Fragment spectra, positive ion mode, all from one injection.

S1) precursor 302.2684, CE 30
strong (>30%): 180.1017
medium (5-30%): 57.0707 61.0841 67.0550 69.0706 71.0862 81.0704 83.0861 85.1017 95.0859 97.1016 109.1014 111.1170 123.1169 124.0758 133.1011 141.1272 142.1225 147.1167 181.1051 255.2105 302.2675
Tentative composition C17H36NO3+. This spectrum alone may not be enough to confirm it. tR 2.1 min.
Peak formulas, by exact mass: 57.0707 C4H9+ | 67.0550 C5H7+ | 69.0706 C5H9+ | 71.0862 C5H11+ | 81.0704 C6H9+ | 83.0861 C6H11+ | 85.1017 C6H13+ | 95.0859 C7H11+ | 97.1016 C7H13+ | 109.1014 C8H13+ | 111.1170 C8H15+ | 123.1169 C9H15+ | 133.1011 C10H13+ | 141.1272 C9H17O+ | 147.1167 C11H15+ | 302.2675 precursor

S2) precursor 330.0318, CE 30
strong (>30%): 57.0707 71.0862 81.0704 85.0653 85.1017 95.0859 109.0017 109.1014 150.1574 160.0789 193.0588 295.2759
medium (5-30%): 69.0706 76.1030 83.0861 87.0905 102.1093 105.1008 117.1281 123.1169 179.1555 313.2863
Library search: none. Formula: undetermined. Fragments with one fitting formula: 123.1169 C9H15+, 117.1281 C7H17O+, 109.1014 C8H13+, 95.0859 C7H11+, 85.1017 C6H13+, 85.0653 C5H9O+, 83.0861 C6H11+, 81.0704 C6H9+, 71.0862 C5H11+, 69.0706 C5H9+. The spectrum may be mixed. tR 2.1 min.

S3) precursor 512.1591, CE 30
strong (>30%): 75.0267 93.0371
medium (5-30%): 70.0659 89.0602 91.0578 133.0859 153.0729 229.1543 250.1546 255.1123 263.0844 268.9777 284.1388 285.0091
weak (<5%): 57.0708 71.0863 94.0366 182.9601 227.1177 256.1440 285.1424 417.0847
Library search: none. Formula: undetermined. Fragments with one fitting formula: 133.0859 C6H13O3+, 89.0602 C4H9O2+, 70.0659 C4H8N+. tR 2.1 min.

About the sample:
Species: Mus musculus gut microbiota
Mass spectrometer: Thermo Q Exactive Orbitrap
Study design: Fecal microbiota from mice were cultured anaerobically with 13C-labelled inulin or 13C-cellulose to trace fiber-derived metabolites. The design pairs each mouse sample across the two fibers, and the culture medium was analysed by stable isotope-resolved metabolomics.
Method: HILIC positive mode
Time: 24 h
Dose: 4 g/L
Treatment: 13C-inulin
Material: culture medium of fecal microbiota
Study: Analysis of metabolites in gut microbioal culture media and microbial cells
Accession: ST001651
